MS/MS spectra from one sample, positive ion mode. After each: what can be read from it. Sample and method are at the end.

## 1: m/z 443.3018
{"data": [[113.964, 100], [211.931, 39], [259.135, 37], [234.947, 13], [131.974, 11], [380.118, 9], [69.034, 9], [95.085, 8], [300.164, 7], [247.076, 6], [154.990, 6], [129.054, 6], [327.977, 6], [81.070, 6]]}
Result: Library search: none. Formula: undetermined. Fragments with one fitting formula: 95.085 C7H11+, 81.070 C6H9+, 69.034 C4H5O+. Retention time: 5.8 min.

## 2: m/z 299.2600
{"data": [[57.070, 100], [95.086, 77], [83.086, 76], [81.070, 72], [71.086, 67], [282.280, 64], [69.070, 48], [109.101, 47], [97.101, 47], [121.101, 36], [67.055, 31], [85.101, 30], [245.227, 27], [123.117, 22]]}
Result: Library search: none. Formula: undetermined. Fragments with one fitting formula: 123.117 C9H15+, 109.101 C8H13+, 97.101 C7H13+, 95.086 C7H11+, 85.101 C6H13+, 83.086 C6H11+, 81.070 C6H9+, 71.086 C5H11+, 69.070 C5H9+, 67.055 C5H7+, 57.070 C4H9+. Retention time: 5.9 min.

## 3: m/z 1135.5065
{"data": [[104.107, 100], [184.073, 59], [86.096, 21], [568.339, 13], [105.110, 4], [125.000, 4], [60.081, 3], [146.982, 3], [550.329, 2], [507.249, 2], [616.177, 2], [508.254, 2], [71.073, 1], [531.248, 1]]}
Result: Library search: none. Formula: undetermined. Fragments with one fitting formula: 104.107 C5H14NO+, 86.096 C5H12N+. Often a marker: 104.107 (choline); isomers are possible. Retention time: 6.1 min.

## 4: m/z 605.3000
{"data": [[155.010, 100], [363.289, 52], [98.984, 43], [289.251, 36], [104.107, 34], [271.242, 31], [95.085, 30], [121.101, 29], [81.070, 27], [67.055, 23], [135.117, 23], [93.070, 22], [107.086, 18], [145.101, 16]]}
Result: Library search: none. Formula: undetermined. Fragments with one fitting formula: 145.101 C11H13+, 135.117 C10H15+, 121.101 C9H13+, 107.086 C8H11+, 104.107 C5H14NO+, 95.085 C7H11+, 93.070 C7H9+, 81.070 C6H9+, 67.055 C5H7+. Often a marker: 104.107 (choline); isomers are possible. Retention time: 6.1 min.

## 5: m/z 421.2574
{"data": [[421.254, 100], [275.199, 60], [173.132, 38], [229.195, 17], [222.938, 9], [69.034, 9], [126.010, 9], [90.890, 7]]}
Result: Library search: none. Formula: undetermined. Precursor loses C6H10O4 to 275.199. Fragments with one fitting formula: 173.132 C13H17+, 69.034 C4H5O+. Retention time: 6.4 min.

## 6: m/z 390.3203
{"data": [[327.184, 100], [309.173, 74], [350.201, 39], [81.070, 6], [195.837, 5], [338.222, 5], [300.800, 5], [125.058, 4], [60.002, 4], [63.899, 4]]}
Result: Ion formula C21H44NO5+; adduct and structure open. This scan alone may not settle the call. Much of the strong signal is not assigned to this ion. Retention time: 6.7 min.

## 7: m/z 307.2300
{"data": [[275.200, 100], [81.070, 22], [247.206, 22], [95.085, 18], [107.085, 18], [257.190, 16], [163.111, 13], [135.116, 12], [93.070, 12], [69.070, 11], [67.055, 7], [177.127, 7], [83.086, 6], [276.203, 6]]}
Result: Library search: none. Formula: undetermined. Fragments with one fitting formula: 107.085 C8H11+, 95.085 C7H11+, 93.070 C7H9+, 83.086 C6H11+, 81.070 C6H9+, 69.070 C5H9+, 67.055 C5H7+. Retention time: 6.7 min.

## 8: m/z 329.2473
{"data": [[329.248, 100, "C22H33O2+ precursor"], [81.070, 43, "C6H9+"], [131.086, 38, "C10H11+"], [145.101, 36, "C11H13+"], [159.117, 32, "C12H15+"], [95.086, 29, "C7H11+"], [93.070, 27, "C7H9+"], [117.070, 26, "C9H9+"], [109.101, 26, "C8H13+"], [133.101, 26, "C10H13+"], [264.873, 25], [187.148, 25, "C14H19+"], [67.055, 24, "C5H7+"], [119.086, 24, "C9H11+"]]}
Result: Likely the lipid FA 22:5;O (C22H34O3, [M+H-H2O]+). (p = 0.73). Retention time: 6.7 min.

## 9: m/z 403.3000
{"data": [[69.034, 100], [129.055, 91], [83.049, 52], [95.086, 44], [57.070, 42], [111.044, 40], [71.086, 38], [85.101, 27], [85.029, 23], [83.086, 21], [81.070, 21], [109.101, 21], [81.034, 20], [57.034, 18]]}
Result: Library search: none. Formula: undetermined. Fragments with one fitting formula: 129.055 C6H9O3+, 111.044 C6H7O2+, 109.101 C8H13+, 95.086 C7H11+, 85.101 C6H13+, 85.029 C4H5O2+, 83.086 C6H11+, 83.049 C5H7O+, 81.070 C6H9+, 81.034 C5H5O+, 71.086 C5H11+, 69.034 C4H5O+, 57.070 C4H9+, 57.034 C3H5O+. Retention time: 7.3 min.

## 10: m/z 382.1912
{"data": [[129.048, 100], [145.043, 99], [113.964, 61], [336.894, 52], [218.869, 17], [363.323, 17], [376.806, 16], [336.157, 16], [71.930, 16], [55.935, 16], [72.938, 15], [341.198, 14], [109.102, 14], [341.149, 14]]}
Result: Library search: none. Formula: undetermined. Fragments with one fitting formula: 109.102 C8H13+. Retention time: 7.6 min.

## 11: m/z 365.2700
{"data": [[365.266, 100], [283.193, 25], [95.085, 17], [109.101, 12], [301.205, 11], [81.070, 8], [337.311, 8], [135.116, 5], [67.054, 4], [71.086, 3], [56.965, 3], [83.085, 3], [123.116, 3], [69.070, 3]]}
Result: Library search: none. Formula: undetermined. Fragments with one fitting formula: 135.116 C10H15+, 123.116 C9H15+, 109.101 C8H13+, 95.085 C7H11+, 83.085 C6H11+, 81.070 C6H9+, 71.086 C5H11+, 69.070 C5H9+, 67.054 C5H7+. Retention time: 7.7 min.

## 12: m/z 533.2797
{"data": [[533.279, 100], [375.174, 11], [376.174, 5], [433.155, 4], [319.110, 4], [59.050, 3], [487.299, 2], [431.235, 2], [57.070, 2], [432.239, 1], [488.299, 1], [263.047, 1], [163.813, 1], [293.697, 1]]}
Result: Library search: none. Formula: undetermined. Fragments with one fitting formula: 59.050 C3H7O+, 57.070 C4H9+. Retention time: 7.7 min.

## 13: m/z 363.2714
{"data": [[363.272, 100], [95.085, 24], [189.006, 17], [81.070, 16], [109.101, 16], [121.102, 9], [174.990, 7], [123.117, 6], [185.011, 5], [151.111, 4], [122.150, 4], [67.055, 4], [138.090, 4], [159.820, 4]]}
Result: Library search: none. Formula: undetermined. Fragments with one fitting formula: 123.117 C9H15+, 121.102 C9H13+, 109.101 C8H13+, 95.085 C7H11+, 81.070 C6H9+, 67.055 C5H7+. Retention time: 8.1 min.

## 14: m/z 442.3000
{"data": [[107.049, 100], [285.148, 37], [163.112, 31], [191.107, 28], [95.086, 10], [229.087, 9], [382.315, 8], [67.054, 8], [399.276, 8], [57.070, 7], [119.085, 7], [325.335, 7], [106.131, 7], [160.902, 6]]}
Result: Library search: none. Formula: undetermined. Fragments with one fitting formula: 163.112 C11H15O+, 119.085 C9H11+, 107.049 C7H7O+, 95.086 C7H11+, 67.054 C5H7+, 57.070 C4H9+. Retention time: 8.2 min.

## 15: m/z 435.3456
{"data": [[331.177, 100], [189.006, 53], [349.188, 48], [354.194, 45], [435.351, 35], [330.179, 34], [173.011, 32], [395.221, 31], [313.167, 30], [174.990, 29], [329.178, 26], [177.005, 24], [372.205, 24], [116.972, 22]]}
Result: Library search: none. Formula: undetermined. Retention time: 8.3 min.

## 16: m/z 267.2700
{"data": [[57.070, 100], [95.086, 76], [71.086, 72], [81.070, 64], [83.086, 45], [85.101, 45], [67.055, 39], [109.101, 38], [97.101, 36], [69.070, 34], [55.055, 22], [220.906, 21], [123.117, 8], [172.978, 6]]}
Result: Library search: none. Formula: undetermined. Fragments with one fitting formula: 123.117 C9H15+, 109.101 C8H13+, 97.101 C7H13+, 95.086 C7H11+, 85.101 C6H13+, 83.086 C6H11+, 81.070 C6H9+, 71.086 C5H11+, 69.070 C5H9+, 67.055 C5H7+, 57.070 C4H9+, 55.055 C4H7+. Retention time: 8.3 min.

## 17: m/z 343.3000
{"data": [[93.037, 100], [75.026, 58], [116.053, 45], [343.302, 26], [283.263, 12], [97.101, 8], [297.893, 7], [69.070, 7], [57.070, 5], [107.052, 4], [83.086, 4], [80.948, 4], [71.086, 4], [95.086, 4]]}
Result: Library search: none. Formula: undetermined. Fragments with one fitting formula: 97.101 C7H13+, 69.070 C5H9+. Retention time: 8.7 min.

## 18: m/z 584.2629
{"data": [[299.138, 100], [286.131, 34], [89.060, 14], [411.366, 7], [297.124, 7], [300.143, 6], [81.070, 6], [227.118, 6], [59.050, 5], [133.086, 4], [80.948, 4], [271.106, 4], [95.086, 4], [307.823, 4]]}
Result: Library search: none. Formula: undetermined. Fragments with one fitting formula: 89.060 C4H9O2+, 81.070 C6H9+. Retention time: 8.9 min.

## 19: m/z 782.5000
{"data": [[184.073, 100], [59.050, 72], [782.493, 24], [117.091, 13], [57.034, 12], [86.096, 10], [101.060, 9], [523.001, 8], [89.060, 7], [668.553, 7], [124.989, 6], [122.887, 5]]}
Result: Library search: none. Formula: undetermined. Fragments with one fitting formula: 117.091 C6H13O2+, 101.060 C5H9O2+, 89.060 C4H9O2+, 86.096 C5H12N+, 59.050 C3H7O+, 57.034 C3H5O+. Retention time: 9.1 min.

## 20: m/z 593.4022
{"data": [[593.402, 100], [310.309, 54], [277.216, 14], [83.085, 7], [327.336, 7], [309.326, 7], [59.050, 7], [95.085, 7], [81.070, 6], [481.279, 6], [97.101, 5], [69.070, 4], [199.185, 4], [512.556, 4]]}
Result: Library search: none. Formula: undetermined. Fragments with one fitting formula: 97.101 C7H13+, 95.085 C7H11+, 83.085 C6H11+, 81.070 C6H9+, 69.070 C5H9+, 59.050 C3H7O+. Retention time: 9.3 min.

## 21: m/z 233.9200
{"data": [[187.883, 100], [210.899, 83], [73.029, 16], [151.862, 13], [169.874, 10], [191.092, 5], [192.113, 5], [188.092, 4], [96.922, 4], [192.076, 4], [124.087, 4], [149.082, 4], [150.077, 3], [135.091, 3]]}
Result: Likely inorganic or metal-containing ion. (p = 0.80). Retention time: 9.3 min.

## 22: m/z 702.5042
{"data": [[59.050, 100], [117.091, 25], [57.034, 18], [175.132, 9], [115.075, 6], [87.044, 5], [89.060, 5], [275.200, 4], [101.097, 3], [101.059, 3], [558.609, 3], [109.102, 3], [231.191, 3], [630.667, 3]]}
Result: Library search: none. Formula: undetermined. Fragments with one fitting formula: 117.091 C6H13O2+, 115.075 C6H11O2+, 87.044 C4H7O2+, 59.050 C3H7O+, 57.034 C3H5O+. Retention time: 9.6 min.

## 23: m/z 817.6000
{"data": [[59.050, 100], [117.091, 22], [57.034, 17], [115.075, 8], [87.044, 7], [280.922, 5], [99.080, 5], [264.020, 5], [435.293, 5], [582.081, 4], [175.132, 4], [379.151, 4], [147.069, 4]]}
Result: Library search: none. Formula: undetermined. Fragments with one fitting formula: 117.091 C6H13O2+, 87.044 C4H7O2+, 59.050 C3H7O+, 57.034 C3H5O+. Retention time: 9.7 min.

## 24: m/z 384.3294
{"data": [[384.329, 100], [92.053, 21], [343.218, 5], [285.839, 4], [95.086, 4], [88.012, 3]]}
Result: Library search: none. Candidate ion formulas, none certain: C23H46NOS+ (52% of fragment height). Fragments with one fitting formula: 95.086 C7H11+. Retention time: 9.9 min.

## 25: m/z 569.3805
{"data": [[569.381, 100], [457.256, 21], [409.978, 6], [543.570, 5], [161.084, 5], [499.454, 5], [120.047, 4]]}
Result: Best ion formula, uncertain: C33H54NaO6+. Retention time: 10.2 min.

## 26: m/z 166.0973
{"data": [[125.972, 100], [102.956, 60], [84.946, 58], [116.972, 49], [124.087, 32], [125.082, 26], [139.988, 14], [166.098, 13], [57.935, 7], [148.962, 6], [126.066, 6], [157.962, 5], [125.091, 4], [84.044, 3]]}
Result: Best ion formula, uncertain: C8H12N3O+. This spectrum alone may not be enough to confirm it. Much of the strong signal is not assigned to this ion. Retention time: 10.2 min.

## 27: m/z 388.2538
{"data": [[89.060, 100, "C4H9O2+ (piece *CCOCCO)"], [133.086, 60, "C6H13O3+ (piece *CCOCCOCCO)"], [371.227, 12, "C16H35O9+ (NH3 lost)"], [177.112, 12, "C8H17O4+ (piece *CCOCCOCCOCCO)"], [327.815, 8], [87.044, 8, "C4H7O2+"], [360.170, 7], [58.944, 7], [346.144, 7], [163.061, 6], [157.180, 6]]}
Result: Likely Octaethylene glycol, OCCOCCOCCOCCOCCOCCOCCOCCO (C16H34O9, [M+NH4]+). Class: Organooxygen compounds. (p = 0.88). Retention time: 11.7 min.
Ranked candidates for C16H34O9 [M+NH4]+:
0.88 Octaethylene glycol, OCCOCCOCCOCCOCCOCCOCCOCCO
0.12 other

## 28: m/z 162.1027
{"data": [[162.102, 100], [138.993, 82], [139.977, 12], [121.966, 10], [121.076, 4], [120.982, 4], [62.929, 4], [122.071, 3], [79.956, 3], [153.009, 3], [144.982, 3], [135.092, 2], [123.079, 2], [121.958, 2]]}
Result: Ion formula C9H12N3+; adduct and structure open. This scan alone may not settle the call. Retention time: 11.8 min.

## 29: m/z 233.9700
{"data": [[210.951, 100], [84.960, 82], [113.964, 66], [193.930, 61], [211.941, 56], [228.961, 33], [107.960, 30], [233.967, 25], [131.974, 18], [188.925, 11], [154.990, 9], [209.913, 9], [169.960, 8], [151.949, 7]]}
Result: Likely inorganic or metal-containing ion. (p = 0.80). Retention time: 12.2 min.

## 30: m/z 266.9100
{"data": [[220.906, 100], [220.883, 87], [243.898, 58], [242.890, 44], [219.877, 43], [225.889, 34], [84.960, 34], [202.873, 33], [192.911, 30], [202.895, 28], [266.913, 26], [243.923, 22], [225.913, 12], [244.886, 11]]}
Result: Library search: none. Formula: undetermined. Precursor loses CH2O2 + H2O to 202.895, C2H2O3 to 192.911. Retention time: 12.2 min.

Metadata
Sample origin: Mus musculus
Mass spectrometer: Q Exactive
Preparation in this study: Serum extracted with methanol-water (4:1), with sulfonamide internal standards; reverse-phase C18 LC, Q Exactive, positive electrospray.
Extract: methanol-water (4:1)
Material: serum
Treatment: sleep deprivation
Strain: C57BL/6N
Method: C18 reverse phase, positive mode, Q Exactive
Data set: ONR Primary - plasma
Keywords: sleep, GNPS, plasma, metabolomics
